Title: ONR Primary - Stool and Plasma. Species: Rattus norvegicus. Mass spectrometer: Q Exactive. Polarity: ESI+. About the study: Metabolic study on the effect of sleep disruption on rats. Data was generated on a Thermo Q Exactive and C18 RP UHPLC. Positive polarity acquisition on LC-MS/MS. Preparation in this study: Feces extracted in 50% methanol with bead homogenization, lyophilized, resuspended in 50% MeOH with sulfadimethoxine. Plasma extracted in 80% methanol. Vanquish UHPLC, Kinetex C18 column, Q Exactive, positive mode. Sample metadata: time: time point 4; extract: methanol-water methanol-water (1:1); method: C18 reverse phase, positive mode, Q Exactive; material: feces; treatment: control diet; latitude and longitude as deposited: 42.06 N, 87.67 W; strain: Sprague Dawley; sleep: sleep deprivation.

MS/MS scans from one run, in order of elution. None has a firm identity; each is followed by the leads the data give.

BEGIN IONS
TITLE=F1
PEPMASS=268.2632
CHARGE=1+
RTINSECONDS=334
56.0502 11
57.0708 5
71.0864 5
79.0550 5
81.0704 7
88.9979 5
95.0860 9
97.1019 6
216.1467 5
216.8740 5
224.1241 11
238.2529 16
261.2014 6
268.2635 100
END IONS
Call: C17H34NO+; most likely C17H33NO as [M+H]+. No structure assigned. Estimated probability 0.81.
Fragment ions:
56.0502: C3H6N+
57.0708: C4H9+
71.0864: C5H11+ (loss of C12H23NO)
79.0550: C6H7+ (loss of C11H27NO)
81.0704: C6H9+ (loss of C11H25NO)
95.0860: C7H11+ (loss of C10H23NO)
97.1019: C7H13+ (loss of C10H21NO)
238.2529: C16H32N+ (loss of CH2O)
268.2635: C17H34NO+ (precursor)

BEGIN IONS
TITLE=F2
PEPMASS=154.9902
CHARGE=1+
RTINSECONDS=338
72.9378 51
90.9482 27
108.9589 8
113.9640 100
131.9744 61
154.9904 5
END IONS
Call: Reads as inorganic or metal-containing ion. Estimated probability 0.80.

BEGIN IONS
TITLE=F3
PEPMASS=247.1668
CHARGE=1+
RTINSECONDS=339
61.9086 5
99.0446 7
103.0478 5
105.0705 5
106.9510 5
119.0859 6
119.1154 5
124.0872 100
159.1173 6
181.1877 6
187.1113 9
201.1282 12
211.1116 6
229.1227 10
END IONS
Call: Ion formula C12H19N6+; adduct and structure open. A better scan would help confirm this. Estimated probability 0.95.
Fragment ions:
105.0705: C8H9+ (loss of C4H10N6)
124.0872: C6H10N3+ (loss of C6H9N3)

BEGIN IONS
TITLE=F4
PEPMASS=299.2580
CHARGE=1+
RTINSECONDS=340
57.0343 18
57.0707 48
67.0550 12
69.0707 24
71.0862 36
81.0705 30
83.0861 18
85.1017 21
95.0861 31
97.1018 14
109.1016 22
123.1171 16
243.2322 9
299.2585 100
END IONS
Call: Tentatively the lipid MG 15:0 (C18H36O4, [M+H-H2O]+). Estimated probability 0.52.
Fragment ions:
57.0343: C3H5O+
57.0707: C4H9+
67.0550: C5H7+
69.0707: C5H9+
71.0862: C5H11+
81.0705: C6H9+
83.0861: C6H11+
85.1017: C6H13+
95.0861: C7H11+
97.1018: C7H13+
109.1016: C8H13+ (loss of C10H22O3)
123.1171: C9H15+ (loss of C9H20O3)
243.2322: C15H31O2+ (loss of C3H4O)
299.2585: C18H35O3+ (precursor)

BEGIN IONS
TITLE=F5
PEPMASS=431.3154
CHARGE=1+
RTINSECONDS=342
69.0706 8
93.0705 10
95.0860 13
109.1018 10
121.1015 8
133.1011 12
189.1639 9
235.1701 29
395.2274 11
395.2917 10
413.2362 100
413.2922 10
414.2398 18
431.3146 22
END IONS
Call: Ion formula C27H43O4+; adduct and structure open. A better scan would help confirm this.

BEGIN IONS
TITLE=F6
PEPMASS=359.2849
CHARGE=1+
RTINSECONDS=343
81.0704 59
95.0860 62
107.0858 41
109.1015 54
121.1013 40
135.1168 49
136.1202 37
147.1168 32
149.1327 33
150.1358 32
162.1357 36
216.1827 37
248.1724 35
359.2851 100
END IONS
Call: Low-mass fragments fit 149.1327 C11H17+, 147.1168 C11H15+, 135.1168 C10H15+, 121.1013 C9H13+, 109.1015 C8H13+, 107.0858 C8H11+, 95.0860 C7H11+, 81.0704 C6H9+.

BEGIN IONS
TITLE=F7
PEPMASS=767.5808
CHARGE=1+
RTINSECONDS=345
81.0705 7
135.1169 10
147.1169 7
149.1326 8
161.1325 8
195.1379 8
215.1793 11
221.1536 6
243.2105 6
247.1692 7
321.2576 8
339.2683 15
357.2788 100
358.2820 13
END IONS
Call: Tentatively CC(CCC(=O)OC1CCC2(C)C(CCC3C2CC(O)C2(C)C(C(C)CCC(=O)O)CCC32)C1)C1CCC2C3CCC4CC(O)CCC4(C)C3CC(O)C12C or a related isomer (C48H78O7, [M+H]+). Likely class: Steroids and steroid derivatives. Estimated probability 0.51.
Fragment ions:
81.0705: C6H9+
135.1169: C10H15+
147.1169: C11H15+
149.1326: C11H17+
161.1325: C12H17+
195.1379: C12H19O2+
215.1793: C16H23+
221.1536: C14H21O2+
243.2105: C18H27+
247.1692: C16H23O2+
321.2576: C24H33+
339.2683: C24H35O+
357.2788: C24H37O2+

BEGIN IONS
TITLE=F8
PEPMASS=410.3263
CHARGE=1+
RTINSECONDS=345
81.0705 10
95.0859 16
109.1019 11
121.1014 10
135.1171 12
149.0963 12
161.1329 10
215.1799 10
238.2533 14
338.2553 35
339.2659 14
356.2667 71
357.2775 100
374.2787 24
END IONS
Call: Ion formula C24H44NO4+; adduct and structure open.

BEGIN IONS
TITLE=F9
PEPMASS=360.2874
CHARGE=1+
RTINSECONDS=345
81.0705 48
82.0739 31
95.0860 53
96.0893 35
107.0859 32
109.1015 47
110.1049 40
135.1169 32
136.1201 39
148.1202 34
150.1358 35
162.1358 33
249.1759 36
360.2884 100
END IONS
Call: Low-mass fragments fit 135.1169 C10H15+, 109.1015 C8H13+, 107.0859 C8H11+, 95.0860 C7H11+, 81.0705 C6H9+.

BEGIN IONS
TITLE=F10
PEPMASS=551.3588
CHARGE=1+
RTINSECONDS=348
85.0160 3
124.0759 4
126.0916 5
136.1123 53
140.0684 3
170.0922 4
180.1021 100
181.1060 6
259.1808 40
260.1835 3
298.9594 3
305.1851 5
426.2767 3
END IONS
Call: Formula candidates: C32H47N4O4+ (72% of fragment height). Low-mass fragments fit 136.1123 C9H14N+.

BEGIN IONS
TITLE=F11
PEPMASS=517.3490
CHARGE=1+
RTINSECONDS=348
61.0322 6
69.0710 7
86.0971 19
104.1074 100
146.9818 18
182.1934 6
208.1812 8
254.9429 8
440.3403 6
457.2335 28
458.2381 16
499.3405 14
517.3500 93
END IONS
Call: Neutral losses: H2O to 499.3405. Low-mass fragments fit 104.1074 C5H14NO+, 86.0971 C5H12N+. Possible markers: 104.1074 (choline), 86.0971 (leucine or isoleucine immonium).

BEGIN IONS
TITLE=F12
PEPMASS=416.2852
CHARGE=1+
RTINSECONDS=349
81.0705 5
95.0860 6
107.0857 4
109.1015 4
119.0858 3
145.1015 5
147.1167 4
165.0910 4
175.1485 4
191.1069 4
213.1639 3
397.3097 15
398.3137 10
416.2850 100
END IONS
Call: Ion formula C24H40NaO4+; adduct and structure open. The selected precursor is its M+1 isotope peak. Estimated probability 0.92.

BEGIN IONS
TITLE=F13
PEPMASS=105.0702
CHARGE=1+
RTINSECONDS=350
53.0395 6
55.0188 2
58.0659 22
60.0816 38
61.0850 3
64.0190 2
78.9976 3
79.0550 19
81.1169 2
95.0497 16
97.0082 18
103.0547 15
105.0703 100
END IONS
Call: Ion formula C8H9+; adduct and structure open. A better scan would help confirm this.

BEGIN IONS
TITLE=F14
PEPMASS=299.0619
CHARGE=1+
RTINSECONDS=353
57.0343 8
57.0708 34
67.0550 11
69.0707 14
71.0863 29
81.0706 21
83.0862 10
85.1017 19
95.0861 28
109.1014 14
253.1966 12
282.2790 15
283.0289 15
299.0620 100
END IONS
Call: Reads as metal adduct ion. A better scan would help confirm this. Estimated probability 0.73.

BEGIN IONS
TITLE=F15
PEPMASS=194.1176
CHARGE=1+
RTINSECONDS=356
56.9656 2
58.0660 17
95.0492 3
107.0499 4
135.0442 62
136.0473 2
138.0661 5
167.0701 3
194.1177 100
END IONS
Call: [M]+ of C11H16NO2; best candidate, uncertain: (4-carboxyphenyl)methyl-trimethylazanium, C[N+](C)(C)Cc1ccc(C(=O)O)cc1. Estimated probability 0.57.
Ranked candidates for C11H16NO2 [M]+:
(4-carboxyphenyl)methyl-trimethylazanium, C[N+](C)(C)Cc1ccc(C(=O)O)cc1, p=0.57
(3-carboxyphenyl)methyl-trimethylazanium, C[N+](C)(C)Cc1cccc(C(=O)O)c1, p=0.06
something else, p=0.37
Fragment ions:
58.0660: C3H8N+ (loss of C8H8O2)
95.0492: C6H7O+ (loss of C5H9NO)
107.0499: C7H7O+ (loss of C4H9NO)
135.0442: C8H7O2+ (loss of C3H9N)
194.1177: C11H16NO2+ (precursor)

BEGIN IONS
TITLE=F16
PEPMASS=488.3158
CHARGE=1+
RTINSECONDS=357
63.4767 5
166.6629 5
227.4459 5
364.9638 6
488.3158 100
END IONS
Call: Ion formula C27H47NNaO3S+; adduct and structure open. Another ion of the same compound would help confirm this.

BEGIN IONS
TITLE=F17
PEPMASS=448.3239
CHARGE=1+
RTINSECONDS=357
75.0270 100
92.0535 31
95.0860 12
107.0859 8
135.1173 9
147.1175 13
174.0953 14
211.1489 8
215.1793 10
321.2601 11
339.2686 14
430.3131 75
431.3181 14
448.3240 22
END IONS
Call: Ion formula probably C27H46NO2S+. Estimated probability 0.84.
Fragment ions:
75.0270: C3H7S+
92.0535: C3H10NS+
95.0860: C7H11+
107.0859: C8H11+
135.1173: C10H15+
147.1175: C11H15+
174.0953: C8H16NOS+
211.1489: C16H19+
215.1793: C16H23+
339.2686: C24H35O+ (loss of C3H11NOS)
430.3131: C27H44NOS+ (loss of H2O)
448.3240: C27H46NO2S+ (precursor)

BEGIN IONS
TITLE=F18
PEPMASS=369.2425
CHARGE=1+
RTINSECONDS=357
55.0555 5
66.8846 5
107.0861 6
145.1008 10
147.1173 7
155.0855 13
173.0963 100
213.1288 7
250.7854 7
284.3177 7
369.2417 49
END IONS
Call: Ion formula probably C24H33O3+. Estimated probability 0.60.
Fragment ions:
107.0861: C8H11+
145.1008: C11H13+
147.1173: C11H15+
155.0855: C12H11+
173.0963: C12H13O+ (loss of C12H20O2)
213.1288: C15H17O+ (loss of C9H16O2)
369.2417: C24H33O3+ (precursor)

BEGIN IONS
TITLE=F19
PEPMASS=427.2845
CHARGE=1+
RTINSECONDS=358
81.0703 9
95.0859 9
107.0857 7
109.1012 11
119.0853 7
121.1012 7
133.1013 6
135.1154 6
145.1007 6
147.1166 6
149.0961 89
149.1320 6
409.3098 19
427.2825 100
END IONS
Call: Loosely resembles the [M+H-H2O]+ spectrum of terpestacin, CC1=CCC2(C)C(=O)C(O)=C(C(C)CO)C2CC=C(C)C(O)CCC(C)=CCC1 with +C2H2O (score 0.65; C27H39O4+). Formula candidates: C27H39O4+ (73% of fragment height). If C27H39O4+: fragments: 149.1320 C11H17+, 149.0961 C10H13O+, 147.1166 C11H15+, 145.1007 C11H13+, 133.1013 C10H13+, 121.1012 C9H13+, 119.0853 C9H11+, 109.1012 C8H13+, 107.0857 C8H11+, 95.0859 C7H11+, 81.0703 C6H9+.

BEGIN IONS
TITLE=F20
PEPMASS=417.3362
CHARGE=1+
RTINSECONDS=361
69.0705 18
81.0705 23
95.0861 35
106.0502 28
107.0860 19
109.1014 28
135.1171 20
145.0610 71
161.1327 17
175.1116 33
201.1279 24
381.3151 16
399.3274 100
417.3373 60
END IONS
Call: C27H45O3+; most likely C27H44O3 as [M+H]+. No structure assigned. Likely class: Steroids and steroid derivatives. Estimated probability 0.75.
Ranked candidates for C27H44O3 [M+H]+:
3beta,26-dihydroxycholest-5-en-7-one, CC(CO)CCCC(C)C1CCC2C3C(=O)C=C4CC(O)CCC4(C)C3CCC12C, p=0.14
7-keto-25-hydroxycholesterol, CC(CCCC(C)(C)O)C1CCC2C3C(=O)C=C4CC(O)CCC4(C)C3CCC12C, p=0.04
CC(CCC(C)(C)O)C1CCC2C3C(=O)C=C4CC(C)(O)CCC4(C)C3CCC12C, p=0.03
something else, p=0.79
Fragment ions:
69.0705: C5H9+
81.0705: C6H9+
95.0861: C7H11+
107.0860: C8H11+
109.1014: C8H13+
135.1171: C10H15+
161.1327: C12H17+
175.1116: C12H15O+
201.1279: C14H17O+
381.3151: C27H41O+ (loss of 2 H2O)
399.3274: C27H43O2+ (loss of H2O)
417.3373: C27H45O3+ (precursor)

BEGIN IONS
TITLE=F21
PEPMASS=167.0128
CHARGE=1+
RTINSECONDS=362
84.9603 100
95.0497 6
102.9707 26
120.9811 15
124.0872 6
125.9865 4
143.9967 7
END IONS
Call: Reads as inorganic or metal-containing ion. Estimated probability 0.80.

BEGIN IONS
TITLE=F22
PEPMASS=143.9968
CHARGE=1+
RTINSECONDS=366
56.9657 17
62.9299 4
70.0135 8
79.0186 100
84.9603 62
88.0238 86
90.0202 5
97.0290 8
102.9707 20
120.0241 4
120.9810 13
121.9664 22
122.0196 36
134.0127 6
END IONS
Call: Low-mass fragments fit 97.0290 C5H5O2+, 79.0186 C5H3O+.

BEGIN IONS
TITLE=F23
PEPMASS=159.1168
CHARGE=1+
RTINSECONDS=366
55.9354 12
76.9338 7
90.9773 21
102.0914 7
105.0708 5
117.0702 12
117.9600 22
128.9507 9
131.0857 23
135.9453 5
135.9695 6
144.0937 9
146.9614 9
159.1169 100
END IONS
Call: Neutral losses: C2H4 to 131.0857, C3H6 to 117.0702. Low-mass fragments fit 131.0857 C10H11+, 117.0702 C9H9+.

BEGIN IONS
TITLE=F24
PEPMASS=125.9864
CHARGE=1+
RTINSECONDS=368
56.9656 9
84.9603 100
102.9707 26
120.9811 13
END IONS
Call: Reads as calcium adduct ion (CaC3H4NO2+). Estimated probability 0.65.

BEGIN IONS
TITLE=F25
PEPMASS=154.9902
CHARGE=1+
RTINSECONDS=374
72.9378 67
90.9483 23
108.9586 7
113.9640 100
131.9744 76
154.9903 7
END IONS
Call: Reads as inorganic or metal-containing ion. Estimated probability 0.80.

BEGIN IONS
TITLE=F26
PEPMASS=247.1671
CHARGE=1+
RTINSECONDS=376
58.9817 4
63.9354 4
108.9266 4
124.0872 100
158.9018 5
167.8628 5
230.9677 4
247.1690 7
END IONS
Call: Ion formula probably C12H19N6+. A better scan would help confirm this. Estimated probability 0.77.
Fragment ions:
124.0872: C6H10N3+ (loss of C6H9N3)
247.1690: C12H19N6+ (precursor)

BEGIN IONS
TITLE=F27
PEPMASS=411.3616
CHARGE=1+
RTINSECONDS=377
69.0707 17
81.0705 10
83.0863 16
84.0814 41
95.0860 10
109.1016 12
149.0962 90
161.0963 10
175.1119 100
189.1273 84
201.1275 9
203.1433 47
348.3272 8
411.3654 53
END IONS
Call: Low-mass fragments fit 149.0962 C10H13O+, 109.1016 C8H13+, 95.0860 C7H11+, 84.0814 C5H10N+, 83.0863 C6H11+, 81.0705 C6H9+. Possible markers: 84.0814 (lysine or pipecolate immonium).

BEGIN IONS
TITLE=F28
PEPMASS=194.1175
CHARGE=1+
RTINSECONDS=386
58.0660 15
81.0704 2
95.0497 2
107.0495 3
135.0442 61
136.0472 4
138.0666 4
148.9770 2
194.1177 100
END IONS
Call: [M]+ of C11H16NO2; best candidate, uncertain: (4-carboxyphenyl)methyl-trimethylazanium, C[N+](C)(C)Cc1ccc(C(=O)O)cc1. Estimated probability 0.57.
Ranked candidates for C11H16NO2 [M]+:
(4-carboxyphenyl)methyl-trimethylazanium, C[N+](C)(C)Cc1ccc(C(=O)O)cc1, p=0.57
(3-carboxyphenyl)methyl-trimethylazanium, C[N+](C)(C)Cc1cccc(C(=O)O)c1, p=0.06
something else, p=0.37
Fragment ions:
58.0660: C3H8N+ (loss of C8H8O2)
81.0704: C6H9+ (loss of C5H7NO2)
95.0497: C6H7O+ (loss of C5H9NO)
107.0495: C7H7O+ (loss of C4H9NO)
135.0442: C8H7O2+ (loss of C3H9N)
194.1177: C11H16NO2+ (precursor)

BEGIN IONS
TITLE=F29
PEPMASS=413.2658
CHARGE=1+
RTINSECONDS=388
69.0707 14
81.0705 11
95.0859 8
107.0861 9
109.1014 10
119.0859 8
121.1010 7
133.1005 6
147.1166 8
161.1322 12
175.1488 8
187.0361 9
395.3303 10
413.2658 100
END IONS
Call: C24H38NaO4+; most likely C24H38O4 as [M+Na]+. No structure assigned. Estimated probability 0.82.
Fragment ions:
69.0707: C5H9+
81.0705: C6H9+
95.0859: C7H11+
107.0861: C8H11+
109.1014: C8H13+
119.0859: C9H11+
121.1010: C9H13+
133.1005: C10H13+
147.1166: C11H15+
161.1322: C12H17+
175.1488: C13H19+
187.0361: C9H8NaO3+
413.2658: C24H38NaO4+ (precursor)
